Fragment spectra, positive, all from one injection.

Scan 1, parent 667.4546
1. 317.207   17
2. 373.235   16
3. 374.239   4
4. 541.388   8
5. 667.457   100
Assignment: Ion formula probably C39H64NaO7+. Confidence 0.87. Retention time: 576 s.
Chance of each structure for C39H64O7 [M+Na]+: DG(9D3/9D3/0:0), CCCc1oc(CCCCCCCCC(=O)OCC(CO)OC(=O)CCCCCCCCc2oc(CCC)c(C)c2C)c(C)c1C, p=0.11; none of these, p=0.89
Peak formulas, by exact mass: 317.207: C18H30NaO3+; 373.235: C21H34NaO4+; 667.457: precursor

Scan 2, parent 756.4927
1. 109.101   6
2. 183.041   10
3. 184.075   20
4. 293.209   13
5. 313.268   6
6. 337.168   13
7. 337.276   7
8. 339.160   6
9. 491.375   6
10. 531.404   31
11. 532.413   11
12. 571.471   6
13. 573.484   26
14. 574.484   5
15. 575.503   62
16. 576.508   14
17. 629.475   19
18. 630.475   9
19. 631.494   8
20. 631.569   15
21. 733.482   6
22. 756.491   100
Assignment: Fragments with one fitting formula: 109.101 C8H13+. Retention time: 620 s.

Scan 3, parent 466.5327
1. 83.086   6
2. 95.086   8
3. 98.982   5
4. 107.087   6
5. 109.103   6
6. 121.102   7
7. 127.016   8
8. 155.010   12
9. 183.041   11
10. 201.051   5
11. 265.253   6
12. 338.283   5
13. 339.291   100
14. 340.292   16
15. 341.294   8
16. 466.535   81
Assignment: Ion formula probably C32H68N+. This scan alone may not settle the call. Much of the strong signal is not assigned to this ion. Retention time: 478 s.

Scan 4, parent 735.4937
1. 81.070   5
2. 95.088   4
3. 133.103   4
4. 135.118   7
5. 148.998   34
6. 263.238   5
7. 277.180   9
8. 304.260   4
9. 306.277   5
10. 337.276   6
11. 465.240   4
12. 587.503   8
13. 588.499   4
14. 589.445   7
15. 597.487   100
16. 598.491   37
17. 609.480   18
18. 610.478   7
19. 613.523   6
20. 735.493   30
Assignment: Ion formula probably C40H73NaO8P+. This ion alone may not settle the call. Confidence 0.78. Retention time: 605 s.
Peak formulas, by exact mass: 81.070: C6H9+; 135.118: C10H15+; 148.998: C2H7NaO4P+; 263.238: C18H31O+; 277.180: C17H25O3+; 465.240: C23H39NaO6P+; 735.493: precursor

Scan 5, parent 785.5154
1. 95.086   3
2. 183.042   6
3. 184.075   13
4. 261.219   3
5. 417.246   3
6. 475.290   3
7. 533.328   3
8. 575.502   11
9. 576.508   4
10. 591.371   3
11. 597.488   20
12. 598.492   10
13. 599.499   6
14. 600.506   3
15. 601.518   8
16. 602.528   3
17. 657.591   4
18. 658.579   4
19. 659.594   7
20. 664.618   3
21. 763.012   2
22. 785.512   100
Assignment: Fragments with one fitting formula: 95.086 C7H11+. Retention time: 628 s.

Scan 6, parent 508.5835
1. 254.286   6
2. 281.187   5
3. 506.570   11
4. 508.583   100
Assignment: Ion formula probably C35H74N+. This scan alone may not settle the call. Retention time: 766 s.

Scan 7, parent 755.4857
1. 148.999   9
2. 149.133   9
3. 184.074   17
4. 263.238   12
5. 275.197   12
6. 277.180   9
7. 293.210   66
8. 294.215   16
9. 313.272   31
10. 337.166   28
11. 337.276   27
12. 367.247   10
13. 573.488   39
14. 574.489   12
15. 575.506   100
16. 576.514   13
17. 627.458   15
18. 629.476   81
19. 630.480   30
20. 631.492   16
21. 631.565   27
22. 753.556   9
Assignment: Fragments with one fitting formula: 149.133 C11H17+. Retention time: 633 s.

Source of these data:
Source given for the study: food metagenome
MS platform: maXis
Method: dilution 1x
Material: chive blossom
Data set: GFOP - subsets - Qemistree
Tags: food, global foodomics
MassIVE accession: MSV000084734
